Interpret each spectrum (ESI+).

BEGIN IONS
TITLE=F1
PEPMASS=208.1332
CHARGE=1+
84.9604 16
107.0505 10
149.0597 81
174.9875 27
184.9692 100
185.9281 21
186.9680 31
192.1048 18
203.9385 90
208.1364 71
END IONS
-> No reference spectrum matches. Formula: undetermined. Neutral losses: C3H9N to 149.0597. Elutes at 1.0 min.

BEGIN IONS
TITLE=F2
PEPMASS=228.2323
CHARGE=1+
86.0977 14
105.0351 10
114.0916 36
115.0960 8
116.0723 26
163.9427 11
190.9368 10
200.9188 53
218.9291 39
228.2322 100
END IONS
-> Composition C14H30NO+; not identified further. Elutes at 1.0 min.

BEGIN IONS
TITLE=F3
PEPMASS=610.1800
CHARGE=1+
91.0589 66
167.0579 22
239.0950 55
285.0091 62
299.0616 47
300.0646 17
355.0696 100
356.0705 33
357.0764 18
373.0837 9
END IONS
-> Reads as siloxane background ion. (p = 0.95). Elutes at 1.0 min.

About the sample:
Source given for the study: Homo sapiens
Acquired on: Q Exactive
Preparation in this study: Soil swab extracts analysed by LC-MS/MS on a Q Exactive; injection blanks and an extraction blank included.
This injection: setting: pine forest; health: post rupture; material: soil beneath corpse left hip; time: 6 days since placement; treatment: corpse decomposition
Dataset: Soil from Forensics Body Decomposition Project
Tags: Corpse, Swab, Decomposition
